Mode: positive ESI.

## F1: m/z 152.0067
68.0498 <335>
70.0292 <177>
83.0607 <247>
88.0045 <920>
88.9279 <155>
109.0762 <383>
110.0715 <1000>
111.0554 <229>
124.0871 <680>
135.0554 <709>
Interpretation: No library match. Formula: undetermined. Eluted at 9.5 min.

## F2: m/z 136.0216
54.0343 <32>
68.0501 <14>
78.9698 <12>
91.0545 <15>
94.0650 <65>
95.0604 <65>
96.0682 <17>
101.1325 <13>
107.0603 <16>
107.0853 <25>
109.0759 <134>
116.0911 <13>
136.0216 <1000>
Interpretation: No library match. Formula: undetermined. Eluted at 9.4 min.

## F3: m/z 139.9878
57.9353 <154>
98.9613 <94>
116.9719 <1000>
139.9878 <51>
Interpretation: Likely inorganic or metal-containing ion. Confidence 0.80. Eluted at 9.6 min.

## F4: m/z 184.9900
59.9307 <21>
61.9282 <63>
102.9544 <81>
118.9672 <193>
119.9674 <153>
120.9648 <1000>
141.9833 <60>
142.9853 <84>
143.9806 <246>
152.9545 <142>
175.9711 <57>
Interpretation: Likely inorganic or metal-containing ion. Confidence 0.80. Eluted at 9.5 min.

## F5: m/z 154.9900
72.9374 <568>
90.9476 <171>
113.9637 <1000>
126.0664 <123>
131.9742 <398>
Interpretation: Likely inorganic or metal-containing ion. Confidence 0.80. Eluted at 9.3 min.

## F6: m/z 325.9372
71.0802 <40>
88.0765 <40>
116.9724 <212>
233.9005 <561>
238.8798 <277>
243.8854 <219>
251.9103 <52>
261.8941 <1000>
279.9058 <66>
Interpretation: Likely inorganic or metal-containing ion. Confidence 0.80. Eluted at 9.6 min.

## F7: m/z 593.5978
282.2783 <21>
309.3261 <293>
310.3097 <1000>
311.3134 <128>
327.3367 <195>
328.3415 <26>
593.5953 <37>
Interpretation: [M+H]+ of C38H76N2O2; probably CCCCCCCCCCCCCCCCCC(=O)NCCNC(=O)CCCCCCCCCCCCCCCCC or a near isomer. Class: Fatty Acyls. Confidence 0.75. Eluted at 9.6 min.
Assigned peaks: 593.5953 precursor; 327.3367 C20H43N2O+; 310.3097 C20H40NO+; 309.3261 C20H41N2+
Candidates for C38H76N2O2 [M+H]+, with the chance of each: CCCCCCCCCCCCCCCCCC(=O)NCCNC(=O)CCCCCCCCCCCCCCCCC 75%; none of these 25%

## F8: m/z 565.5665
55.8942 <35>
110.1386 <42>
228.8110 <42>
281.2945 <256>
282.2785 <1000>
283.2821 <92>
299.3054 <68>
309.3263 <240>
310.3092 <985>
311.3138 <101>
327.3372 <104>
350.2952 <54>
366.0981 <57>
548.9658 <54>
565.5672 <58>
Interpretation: [M+H]+ of C36H72N2O2; probably N-[2-(hexadecanoylamino)ethyl]octadecanamide, CCCCCCCCCCCCCCCCCC(=O)NCCNC(=O)CCCCCCCCCCCCCCC or a near isomer. Class: Fatty Acyls. Confidence 0.73. Eluted at 9.7 min.
Assigned peaks: 565.5672 precursor; 327.3372 C20H43N2O+; 309.3263 C20H41N2+; 299.3054 C18H39N2O+; 282.2785 C18H36NO+; 281.2945 C18H37N2+
Candidates for C36H72N2O2 [M+H]+, with the chance of each: N-[2-(hexadecanoylamino)ethyl]octadecanamide, CCCCCCCCCCCCCCCCCC(=O)NCCNC(=O)CCCCCCCCCCCCCCC 73%; none of these 27%

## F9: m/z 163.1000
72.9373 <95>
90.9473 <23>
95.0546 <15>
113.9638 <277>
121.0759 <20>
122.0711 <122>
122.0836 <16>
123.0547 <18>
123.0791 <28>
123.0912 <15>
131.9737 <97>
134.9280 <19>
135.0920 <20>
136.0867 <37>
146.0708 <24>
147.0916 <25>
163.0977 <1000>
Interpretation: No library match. Formula: undetermined. Fragments with one fitting formula: 135.0920 C8H11N2+. Eluted at 9.2 min.

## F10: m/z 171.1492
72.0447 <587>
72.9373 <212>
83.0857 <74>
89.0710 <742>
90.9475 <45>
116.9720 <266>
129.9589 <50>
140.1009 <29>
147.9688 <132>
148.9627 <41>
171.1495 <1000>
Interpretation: Tentatively 3-Cyclohexyl-1,1-dimethylurea, CN(C)C(=O)NC1CCCCC1 (C9H18N2O, [M+H]+). Confidence 0.58. Eluted at 9.6 min.
Assigned peaks: 171.1495 precursor; 89.0710 C3H9N2O+; 83.0857 C6H11+; 72.0447 C3H6NO+
Candidates for C9H18N2O [M+H]+, with the chance of each: 3-Cyclohexyl-1,1-dimethylurea, CN(C)C(=O)NC1CCCCC1 58%; none of these 42%

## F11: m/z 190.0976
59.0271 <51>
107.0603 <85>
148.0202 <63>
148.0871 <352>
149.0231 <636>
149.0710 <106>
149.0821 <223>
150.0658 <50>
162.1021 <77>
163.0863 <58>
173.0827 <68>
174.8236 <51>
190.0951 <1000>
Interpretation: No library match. Formula: undetermined. Losses from the precursor: CO to 162.1021, C2H2O to 148.0871. Fragments with one fitting formula: 162.1021 C9H12N3+, 150.0658 C7H8N3O+, 149.0821 C7H9N4+, 148.0871 C8H10N3+, 107.0603 C6H7N2+. Eluted at 9.3 min.

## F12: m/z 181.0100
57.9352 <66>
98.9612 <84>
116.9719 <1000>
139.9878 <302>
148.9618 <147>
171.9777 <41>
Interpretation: Likely inorganic or metal-containing ion. Confidence 0.80. Eluted at 9.6 min.

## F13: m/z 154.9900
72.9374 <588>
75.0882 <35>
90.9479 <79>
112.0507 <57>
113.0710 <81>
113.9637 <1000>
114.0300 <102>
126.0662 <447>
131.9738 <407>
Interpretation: Likely inorganic or metal-containing ion. Confidence 0.80. Eluted at 9.5 min.

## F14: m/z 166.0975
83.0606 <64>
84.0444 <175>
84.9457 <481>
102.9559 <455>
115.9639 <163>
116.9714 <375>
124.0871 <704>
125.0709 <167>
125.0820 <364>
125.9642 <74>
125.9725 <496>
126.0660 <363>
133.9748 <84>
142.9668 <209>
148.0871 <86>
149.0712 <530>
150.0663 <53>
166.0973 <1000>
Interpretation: The ion is C8H12N3O+. Eluted at 9.5 min.

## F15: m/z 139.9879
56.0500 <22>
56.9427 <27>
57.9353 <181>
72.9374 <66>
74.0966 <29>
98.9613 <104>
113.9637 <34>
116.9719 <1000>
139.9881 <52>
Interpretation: Reads as nickel adduct ion (NiC4H6N2+). Confidence 0.60. Eluted at 9.3 min.

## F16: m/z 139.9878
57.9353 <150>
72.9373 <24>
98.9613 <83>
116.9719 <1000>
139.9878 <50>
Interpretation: Likely inorganic or metal-containing ion. Confidence 0.80. Eluted at 9.5 min.

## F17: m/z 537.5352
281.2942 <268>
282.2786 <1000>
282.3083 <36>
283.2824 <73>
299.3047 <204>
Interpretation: Tentatively N-[2-(hexadecanoylamino)ethyl]hexadecanamide, CCCCCCCCCCCCCCCC(=O)NCCNC(=O)CCCCCCCCCCCCCCC or a related isomer (C34H68N2O2, [M+H]+). Class: Fatty Acyls. Confidence 0.68. Eluted at 9.6 min.
Assigned peaks: 299.3047 C18H39N2O+; 282.2786 C18H36NO+; 281.2942 C18H37N2+
Candidates for C34H68N2O2 [M+H]+, with the chance of each: N-[2-(hexadecanoylamino)ethyl]hexadecanamide, CCCCCCCCCCCCCCCC(=O)NCCNC(=O)CCCCCCCCCCCCCCC 68%; none of these 32%

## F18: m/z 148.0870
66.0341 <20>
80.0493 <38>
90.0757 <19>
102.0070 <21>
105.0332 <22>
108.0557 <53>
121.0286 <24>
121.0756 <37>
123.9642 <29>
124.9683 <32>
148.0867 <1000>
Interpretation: Ion C8H10N3+, likely [M+H]+ of C8H9N3; structure open. Confidence 0.82. Eluted at 9.4 min.
Assigned peaks: 148.0867 precursor; 121.0756 C7H9N2+; 108.0557 C5H6N3+; 80.0493 C5H6N+; 66.0341 C4H4N+
Candidates for C8H9N3 [M+H]+, with the chance of each: 5,7-dimethylpyrazolo[1,5-a]pyrimidine, Cc1cc(C)n2nccc2n1 21%; none of these 79%

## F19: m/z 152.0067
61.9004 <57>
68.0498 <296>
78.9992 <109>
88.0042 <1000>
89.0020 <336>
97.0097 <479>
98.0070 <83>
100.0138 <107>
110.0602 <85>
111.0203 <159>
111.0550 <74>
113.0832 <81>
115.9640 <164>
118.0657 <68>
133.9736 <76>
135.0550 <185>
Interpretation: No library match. Formula: undetermined. Eluted at 9.7 min.

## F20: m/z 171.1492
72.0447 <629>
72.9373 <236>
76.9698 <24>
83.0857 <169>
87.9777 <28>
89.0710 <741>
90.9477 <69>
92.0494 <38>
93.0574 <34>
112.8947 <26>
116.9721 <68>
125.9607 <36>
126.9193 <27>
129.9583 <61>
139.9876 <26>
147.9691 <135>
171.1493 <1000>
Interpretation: Tentatively 3-Cyclohexyl-1,1-dimethylurea, CN(C)C(=O)NC1CCCCC1 (C9H18N2O, [M+H]+). Confidence 0.58. Eluted at 9.4 min.
Assigned peaks: 171.1493 precursor; 92.0494 C6H6N+; 89.0710 C3H9N2O+; 83.0857 C6H11+; 72.0447 C3H6NO+
Candidates for C9H18N2O [M+H]+, with the chance of each: 3-Cyclohexyl-1,1-dimethylurea, CN(C)C(=O)NC1CCCCC1 58%; none of these 42%

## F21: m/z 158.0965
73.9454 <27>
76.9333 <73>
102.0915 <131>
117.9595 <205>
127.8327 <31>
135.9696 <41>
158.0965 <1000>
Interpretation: Likely inorganic or metal-containing ion. This scan alone may not settle the call. Confidence 0.78. Eluted at 9.4 min.

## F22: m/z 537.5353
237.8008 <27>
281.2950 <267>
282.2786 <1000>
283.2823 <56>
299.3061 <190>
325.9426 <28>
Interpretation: Tentatively N-[2-(hexadecanoylamino)ethyl]hexadecanamide, CCCCCCCCCCCCCCCC(=O)NCCNC(=O)CCCCCCCCCCCCCCC or a related isomer (C34H68N2O2, [M+H]+). Class: Fatty Acyls. Confidence 0.68. Eluted at 9.5 min.
Assigned peaks: 299.3061 C18H39N2O+; 282.2786 C18H36NO+; 281.2950 C18H37N2+
Candidates for C34H68N2O2 [M+H]+, with the chance of each: N-[2-(hexadecanoylamino)ethyl]hexadecanamide, CCCCCCCCCCCCCCCC(=O)NCCNC(=O)CCCCCCCCCCCCCCC 68%; none of these 32%

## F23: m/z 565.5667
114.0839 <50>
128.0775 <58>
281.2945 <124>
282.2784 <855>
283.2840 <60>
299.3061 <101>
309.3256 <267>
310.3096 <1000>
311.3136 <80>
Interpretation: [M+H]+ of C36H72N2O2; probably N-[2-(hexadecanoylamino)ethyl]octadecanamide, CCCCCCCCCCCCCCCCCC(=O)NCCNC(=O)CCCCCCCCCCCCCCC or a near isomer. Class: Fatty Acyls. Confidence 0.73. Eluted at 9.5 min.
Assigned peaks: 310.3096 C20H40NO+; 309.3256 C20H41N2+; 299.3061 C18H39N2O+; 282.2784 C18H36NO+; 281.2945 C18H37N2+
Candidates for C36H72N2O2 [M+H]+, with the chance of each: N-[2-(hexadecanoylamino)ethyl]octadecanamide, CCCCCCCCCCCCCCCCCC(=O)NCCNC(=O)CCCCCCCCCCCCCCC 73%; none of these 27%

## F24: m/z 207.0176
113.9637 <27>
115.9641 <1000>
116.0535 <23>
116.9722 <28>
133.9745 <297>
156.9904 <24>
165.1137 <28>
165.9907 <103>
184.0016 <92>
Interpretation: Likely inorganic or metal-containing ion. This scan alone may not settle the call. Confidence 0.78. Eluted at 9.3 min.

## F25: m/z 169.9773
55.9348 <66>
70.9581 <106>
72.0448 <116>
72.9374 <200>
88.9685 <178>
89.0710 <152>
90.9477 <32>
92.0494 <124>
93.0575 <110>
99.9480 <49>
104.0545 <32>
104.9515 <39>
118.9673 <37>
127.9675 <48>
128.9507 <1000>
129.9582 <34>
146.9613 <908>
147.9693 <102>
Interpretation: Likely inorganic or metal-containing ion. Confidence 0.80. Eluted at 9.3 min.

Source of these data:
Organism or sample type: Rattus norvegicus
Instrument: Q Exactive
This injection: material: cecum; method: C18 reverse phase, positive mode, Q Exactive; setting: site MI; extract: 50% MeOH
Data set: CMI - SEED - Cecum Metabolomics
